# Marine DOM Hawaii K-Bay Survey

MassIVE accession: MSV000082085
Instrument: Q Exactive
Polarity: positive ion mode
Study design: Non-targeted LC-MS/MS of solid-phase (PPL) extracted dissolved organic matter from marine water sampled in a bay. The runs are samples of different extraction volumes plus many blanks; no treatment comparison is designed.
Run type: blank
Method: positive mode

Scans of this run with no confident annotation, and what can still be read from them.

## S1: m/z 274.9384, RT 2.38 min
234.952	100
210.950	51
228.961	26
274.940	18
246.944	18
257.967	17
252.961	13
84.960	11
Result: Likely inorganic or metal-containing ion.

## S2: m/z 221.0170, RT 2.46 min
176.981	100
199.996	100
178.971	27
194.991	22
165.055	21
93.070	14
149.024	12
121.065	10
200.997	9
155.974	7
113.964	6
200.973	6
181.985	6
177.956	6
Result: Mass differences fit C3H6 to 178.971. No confident formula. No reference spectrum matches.

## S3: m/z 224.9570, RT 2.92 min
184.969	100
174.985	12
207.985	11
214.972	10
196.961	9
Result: Likely inorganic or metal-containing ion.

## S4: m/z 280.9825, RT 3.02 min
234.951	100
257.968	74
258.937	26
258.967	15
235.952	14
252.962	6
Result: Likely inorganic or metal-containing ion.

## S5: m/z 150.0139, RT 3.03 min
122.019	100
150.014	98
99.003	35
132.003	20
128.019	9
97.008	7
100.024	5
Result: Mass differences fit H2O to 132.003, CO to 122.019. No confident formula. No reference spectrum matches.

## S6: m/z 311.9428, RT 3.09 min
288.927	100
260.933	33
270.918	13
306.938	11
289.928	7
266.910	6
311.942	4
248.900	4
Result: Likely inorganic or metal-containing ion.

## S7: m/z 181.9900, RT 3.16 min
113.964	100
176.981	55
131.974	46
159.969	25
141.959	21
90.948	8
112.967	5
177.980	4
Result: Likely inorganic or metal-containing ion.

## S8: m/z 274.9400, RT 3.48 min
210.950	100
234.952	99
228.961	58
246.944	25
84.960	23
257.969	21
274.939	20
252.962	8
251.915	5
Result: Likely inorganic or metal-containing ion.

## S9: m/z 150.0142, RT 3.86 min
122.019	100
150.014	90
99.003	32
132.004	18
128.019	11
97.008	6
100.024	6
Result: Mass differences fit H2O to 132.004, CO to 122.019. No confident formula. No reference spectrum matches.

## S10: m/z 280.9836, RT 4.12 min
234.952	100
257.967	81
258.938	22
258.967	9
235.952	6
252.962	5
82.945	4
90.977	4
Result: Likely inorganic or metal-containing ion.

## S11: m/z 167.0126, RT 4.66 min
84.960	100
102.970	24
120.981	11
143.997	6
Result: Likely inorganic or metal-containing ion.

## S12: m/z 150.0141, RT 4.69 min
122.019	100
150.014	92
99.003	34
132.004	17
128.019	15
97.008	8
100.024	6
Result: Mass differences fit H2O to 132.004, CO to 122.019. No confident formula. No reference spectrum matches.

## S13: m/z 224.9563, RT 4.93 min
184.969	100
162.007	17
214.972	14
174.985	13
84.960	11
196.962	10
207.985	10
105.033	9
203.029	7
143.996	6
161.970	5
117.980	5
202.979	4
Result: Likely inorganic or metal-containing ion.

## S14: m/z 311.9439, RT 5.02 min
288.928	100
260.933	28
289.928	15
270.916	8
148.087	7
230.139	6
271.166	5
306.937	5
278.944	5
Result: Likely inorganic or metal-containing ion.

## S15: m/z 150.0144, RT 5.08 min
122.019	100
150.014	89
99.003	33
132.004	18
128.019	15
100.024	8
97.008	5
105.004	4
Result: Mass differences fit H2O to 132.004, CO to 122.019. No confident formula. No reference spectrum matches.

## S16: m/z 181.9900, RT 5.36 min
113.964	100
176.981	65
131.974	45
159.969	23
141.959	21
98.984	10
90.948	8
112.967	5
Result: Likely inorganic or metal-containing ion.

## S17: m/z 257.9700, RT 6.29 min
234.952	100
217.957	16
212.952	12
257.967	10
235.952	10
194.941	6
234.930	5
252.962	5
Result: Likely inorganic or metal-containing ion.

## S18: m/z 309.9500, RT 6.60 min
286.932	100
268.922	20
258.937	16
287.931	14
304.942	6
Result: Likely inorganic or metal-containing ion.

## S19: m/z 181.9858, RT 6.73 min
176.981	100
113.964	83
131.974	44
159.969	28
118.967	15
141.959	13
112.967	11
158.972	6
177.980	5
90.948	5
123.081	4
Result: Likely inorganic or metal-containing ion.

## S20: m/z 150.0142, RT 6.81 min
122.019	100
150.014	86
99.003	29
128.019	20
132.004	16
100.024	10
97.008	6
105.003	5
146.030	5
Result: Mass differences fit H2O to 132.004, CO to 122.019. No confident formula. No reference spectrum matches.

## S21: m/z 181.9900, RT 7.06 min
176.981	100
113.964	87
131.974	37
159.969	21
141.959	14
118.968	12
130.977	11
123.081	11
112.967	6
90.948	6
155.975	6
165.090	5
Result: Likely inorganic or metal-containing ion.

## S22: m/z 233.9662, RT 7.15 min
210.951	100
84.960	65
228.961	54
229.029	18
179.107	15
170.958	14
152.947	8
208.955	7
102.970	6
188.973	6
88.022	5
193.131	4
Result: Likely inorganic or metal-containing ion.

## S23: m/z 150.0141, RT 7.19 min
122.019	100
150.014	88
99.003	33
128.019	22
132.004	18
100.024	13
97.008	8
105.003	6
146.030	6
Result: Mass differences fit H2O to 132.004, CO to 122.019. No confident formula. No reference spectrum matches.

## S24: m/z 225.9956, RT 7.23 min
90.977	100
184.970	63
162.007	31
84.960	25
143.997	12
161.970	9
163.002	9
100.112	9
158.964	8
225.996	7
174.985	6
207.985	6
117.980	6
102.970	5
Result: Likely inorganic or metal-containing ion.

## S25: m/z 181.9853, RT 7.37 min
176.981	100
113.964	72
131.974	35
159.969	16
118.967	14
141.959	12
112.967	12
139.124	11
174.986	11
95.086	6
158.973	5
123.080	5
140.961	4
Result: Likely inorganic or metal-containing ion.

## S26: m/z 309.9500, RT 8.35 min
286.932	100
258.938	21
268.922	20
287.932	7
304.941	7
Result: Likely inorganic or metal-containing ion.

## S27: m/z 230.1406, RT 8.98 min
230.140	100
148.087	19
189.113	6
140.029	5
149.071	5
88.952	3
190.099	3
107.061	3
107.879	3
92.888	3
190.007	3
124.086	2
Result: The ion is C12H16N5+. This scan alone may not settle the call.

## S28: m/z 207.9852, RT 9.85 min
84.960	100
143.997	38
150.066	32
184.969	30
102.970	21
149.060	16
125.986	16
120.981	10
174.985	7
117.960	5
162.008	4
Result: Likely inorganic or metal-containing ion.

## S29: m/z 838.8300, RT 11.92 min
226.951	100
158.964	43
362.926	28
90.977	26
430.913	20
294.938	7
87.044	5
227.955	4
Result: Reads as salt cluster ion (C9H8O17F12P2Na7+). This scan alone may not settle the call.
